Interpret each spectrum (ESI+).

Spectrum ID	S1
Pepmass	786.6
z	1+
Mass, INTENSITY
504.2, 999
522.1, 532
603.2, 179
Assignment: Tentative composition C44H85NO8P+. A better scan would help confirm this. RT 25.8 min.

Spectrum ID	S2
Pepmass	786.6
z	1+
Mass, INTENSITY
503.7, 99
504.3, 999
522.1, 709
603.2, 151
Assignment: Tentative composition C44H85NO8P+. RT 25.6 min.

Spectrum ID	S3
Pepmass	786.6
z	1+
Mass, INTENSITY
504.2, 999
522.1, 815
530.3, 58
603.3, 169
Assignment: Tentative composition C44H85NO8P+. RT 25.7 min.

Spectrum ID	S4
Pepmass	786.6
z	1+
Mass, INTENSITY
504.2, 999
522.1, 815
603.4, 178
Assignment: Tentative composition C44H85NO8P+. A better scan would help confirm this. RT 25.9 min.

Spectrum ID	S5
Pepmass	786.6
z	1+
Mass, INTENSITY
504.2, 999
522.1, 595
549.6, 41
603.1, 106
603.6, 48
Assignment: Tentative composition C44H85NO8P+. RT 25.7 min.

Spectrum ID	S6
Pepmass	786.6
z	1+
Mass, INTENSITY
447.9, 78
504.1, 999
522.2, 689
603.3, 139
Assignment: Tentative composition C44H85NO8P+. RT 25.9 min.

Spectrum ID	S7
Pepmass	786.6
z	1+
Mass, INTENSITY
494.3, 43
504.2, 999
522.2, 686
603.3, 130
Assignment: Tentative composition C44H85NO8P+. RT 25.7 min.

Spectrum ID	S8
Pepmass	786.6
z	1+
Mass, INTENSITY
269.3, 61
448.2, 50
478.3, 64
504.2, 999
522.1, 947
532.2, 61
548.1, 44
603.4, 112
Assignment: Tentative composition C44H85NO8P+. A better scan would help confirm this. RT 25.7 min.

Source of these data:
Sample origin: Homo sapiens
Preparation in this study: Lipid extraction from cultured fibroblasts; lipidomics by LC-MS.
Treatment: human cytomegalovirus infection
Material: fibroblast cells
Study: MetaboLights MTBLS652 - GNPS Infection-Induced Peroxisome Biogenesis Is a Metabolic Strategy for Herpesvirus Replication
